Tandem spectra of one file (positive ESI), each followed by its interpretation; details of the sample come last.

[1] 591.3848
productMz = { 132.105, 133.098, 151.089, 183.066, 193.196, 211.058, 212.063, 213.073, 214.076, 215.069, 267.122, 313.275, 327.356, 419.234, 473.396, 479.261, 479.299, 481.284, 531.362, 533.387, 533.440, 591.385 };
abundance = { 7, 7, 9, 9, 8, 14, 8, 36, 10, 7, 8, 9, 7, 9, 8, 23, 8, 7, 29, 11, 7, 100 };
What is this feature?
Neutral losses: C2H4O2 to 531.362. Elutes at 9.6 min.

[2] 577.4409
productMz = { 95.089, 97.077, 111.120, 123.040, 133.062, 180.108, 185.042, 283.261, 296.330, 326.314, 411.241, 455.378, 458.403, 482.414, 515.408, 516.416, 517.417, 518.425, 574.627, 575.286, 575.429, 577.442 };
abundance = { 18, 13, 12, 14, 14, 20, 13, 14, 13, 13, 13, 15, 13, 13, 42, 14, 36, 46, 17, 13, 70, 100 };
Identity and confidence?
Tentative composition C35H61O6+. This scan alone may not settle the call. Some main peaks are unassigned, so the spectrum may be mixed. Elutes at 10.3 min.

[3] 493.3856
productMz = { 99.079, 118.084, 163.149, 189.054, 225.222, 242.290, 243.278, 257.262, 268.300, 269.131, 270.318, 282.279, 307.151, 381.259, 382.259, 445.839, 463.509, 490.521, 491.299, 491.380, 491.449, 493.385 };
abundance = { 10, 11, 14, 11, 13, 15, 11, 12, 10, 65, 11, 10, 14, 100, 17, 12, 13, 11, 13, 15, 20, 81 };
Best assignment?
Tentative composition C30H53O5+. Elutes at 10.5 min.

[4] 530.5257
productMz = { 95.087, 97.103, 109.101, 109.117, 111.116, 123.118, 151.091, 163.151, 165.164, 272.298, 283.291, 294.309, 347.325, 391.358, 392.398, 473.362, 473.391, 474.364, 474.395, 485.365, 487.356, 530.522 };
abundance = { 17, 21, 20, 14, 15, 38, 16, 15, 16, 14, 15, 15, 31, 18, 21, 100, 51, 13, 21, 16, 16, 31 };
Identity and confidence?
Tentative composition C36H68NO+. This scan alone may not settle the call. Some main peaks are unassigned, so the spectrum may be mixed. Elutes at 9.8 min.

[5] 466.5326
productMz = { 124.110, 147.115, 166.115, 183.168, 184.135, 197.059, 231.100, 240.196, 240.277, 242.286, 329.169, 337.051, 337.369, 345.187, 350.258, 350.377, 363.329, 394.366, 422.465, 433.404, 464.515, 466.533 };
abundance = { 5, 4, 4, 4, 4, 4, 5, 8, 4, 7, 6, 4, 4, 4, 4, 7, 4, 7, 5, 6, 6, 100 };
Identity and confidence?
Tentative composition C32H68N+. Elutes at 10.0 min.

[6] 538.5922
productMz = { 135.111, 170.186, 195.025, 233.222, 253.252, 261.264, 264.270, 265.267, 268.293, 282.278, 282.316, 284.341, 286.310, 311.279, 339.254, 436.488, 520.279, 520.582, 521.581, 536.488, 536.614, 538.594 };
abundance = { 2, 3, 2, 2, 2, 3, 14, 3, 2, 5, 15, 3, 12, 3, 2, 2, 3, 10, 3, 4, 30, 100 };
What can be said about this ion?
Neutral losses: H2O to 520.582. Small ions: 135.111 C5H15N2O2+. Elutes at 10.4 min.

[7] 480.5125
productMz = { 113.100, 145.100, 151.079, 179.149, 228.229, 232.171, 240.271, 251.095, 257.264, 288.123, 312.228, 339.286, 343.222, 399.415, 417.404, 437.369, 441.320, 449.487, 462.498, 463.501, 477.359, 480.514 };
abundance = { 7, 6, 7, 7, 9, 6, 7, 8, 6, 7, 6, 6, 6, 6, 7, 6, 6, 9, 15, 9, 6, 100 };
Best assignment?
Tentative composition C32H66NO+. Elutes at 9.9 min.

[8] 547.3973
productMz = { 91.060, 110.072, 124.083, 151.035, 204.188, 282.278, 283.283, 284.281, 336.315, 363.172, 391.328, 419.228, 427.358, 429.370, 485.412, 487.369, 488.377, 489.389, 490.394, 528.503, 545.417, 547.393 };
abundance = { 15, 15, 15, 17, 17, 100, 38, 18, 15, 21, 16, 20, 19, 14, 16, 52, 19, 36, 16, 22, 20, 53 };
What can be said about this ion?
Unknown. Elutes at 9.8 min.

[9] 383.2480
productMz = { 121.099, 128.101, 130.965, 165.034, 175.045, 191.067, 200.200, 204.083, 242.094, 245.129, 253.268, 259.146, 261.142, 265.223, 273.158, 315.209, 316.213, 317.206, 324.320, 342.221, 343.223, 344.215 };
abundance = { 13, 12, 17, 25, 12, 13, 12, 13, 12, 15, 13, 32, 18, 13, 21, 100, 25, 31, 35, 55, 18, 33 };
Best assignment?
Tentative composition C27H31N2+. This scan alone may not settle the call. Some main peaks are unassigned, so the spectrum may be mixed. Elutes at 10.0 min.

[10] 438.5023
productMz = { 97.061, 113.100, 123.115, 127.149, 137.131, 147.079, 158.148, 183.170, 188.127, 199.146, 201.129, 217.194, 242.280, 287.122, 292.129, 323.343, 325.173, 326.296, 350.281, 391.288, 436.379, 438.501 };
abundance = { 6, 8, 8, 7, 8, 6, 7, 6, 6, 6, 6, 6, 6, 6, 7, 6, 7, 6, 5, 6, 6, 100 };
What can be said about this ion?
Tentative composition C30H64N+. This scan alone may not settle the call. Elutes at 10.1 min.

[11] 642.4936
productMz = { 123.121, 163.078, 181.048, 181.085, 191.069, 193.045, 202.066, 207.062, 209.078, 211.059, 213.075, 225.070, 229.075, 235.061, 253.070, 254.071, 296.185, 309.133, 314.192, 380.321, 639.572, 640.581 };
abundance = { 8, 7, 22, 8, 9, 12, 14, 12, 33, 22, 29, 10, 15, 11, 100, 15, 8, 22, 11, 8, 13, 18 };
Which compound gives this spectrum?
Ion C36H68NO8+, likely [M+NH4]+ of C36H64O8; structure open. (p = 0.74). Elutes at 10.2 min.
Annotated peaks: 309.133 = C16H21O6+ | 296.185 = C16H26NO4+ | 253.070 = C12H13O6+ | 235.061 = C12H11O5+ | 213.075 = C10H13O5+ | 211.059 = C10H11O5+ | 191.069 = C11H11O3+ | 181.085 = C10H13O3+ | 181.048 = C9H9O4+

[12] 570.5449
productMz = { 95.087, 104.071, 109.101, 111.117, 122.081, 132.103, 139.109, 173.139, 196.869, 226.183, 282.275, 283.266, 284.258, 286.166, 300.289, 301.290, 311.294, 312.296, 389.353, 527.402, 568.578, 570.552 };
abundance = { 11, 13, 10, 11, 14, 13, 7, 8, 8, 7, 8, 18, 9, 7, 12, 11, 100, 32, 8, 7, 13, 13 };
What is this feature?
Small ions: 122.081 C4H12NO3+, 111.117 C8H15+, 109.101 C8H13+, 104.071 C4H10NO2+. Elutes at 10.1 min.

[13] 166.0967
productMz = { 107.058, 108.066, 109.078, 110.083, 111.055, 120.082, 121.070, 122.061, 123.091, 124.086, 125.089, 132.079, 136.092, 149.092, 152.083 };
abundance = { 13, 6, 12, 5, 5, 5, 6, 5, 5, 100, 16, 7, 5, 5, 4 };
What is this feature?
Ion C8H12N3O+, likely [M+H]+ of C8H11N3O; structure open. This scan alone may not settle the call. (p = 0.86). Elutes at 10.1 min.
Annotated peaks: 124.086 = C6H10N3+ | 123.091 = C7H11N2+ | 111.055 = C5H7N2O+

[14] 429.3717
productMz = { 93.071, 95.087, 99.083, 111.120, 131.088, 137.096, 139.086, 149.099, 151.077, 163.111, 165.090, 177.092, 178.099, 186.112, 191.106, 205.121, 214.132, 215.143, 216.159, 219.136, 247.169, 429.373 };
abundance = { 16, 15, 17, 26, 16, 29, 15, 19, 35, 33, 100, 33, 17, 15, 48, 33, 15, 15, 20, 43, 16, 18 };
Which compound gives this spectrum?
Tentative composition C29H49O2+. This scan alone may not settle the call. Elutes at 10.2 min.

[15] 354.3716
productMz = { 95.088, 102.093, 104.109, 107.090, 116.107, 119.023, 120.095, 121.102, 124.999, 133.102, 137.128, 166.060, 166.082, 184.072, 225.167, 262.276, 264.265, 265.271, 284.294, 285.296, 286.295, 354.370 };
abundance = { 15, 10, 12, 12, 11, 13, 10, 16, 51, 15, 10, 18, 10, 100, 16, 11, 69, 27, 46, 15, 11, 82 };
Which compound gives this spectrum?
Small ions: 121.102 C9H13+. Elutes at 9.7 min.

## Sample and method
Source: Homo sapiens
Acquired on: maXis
Treatment: culture in medium at set pH
Clinical group: cystic fibrosis
Material: cystic fibrosis sputum
Dose: pH 7.5
Title: WinCF pH Experiment Dec 2015
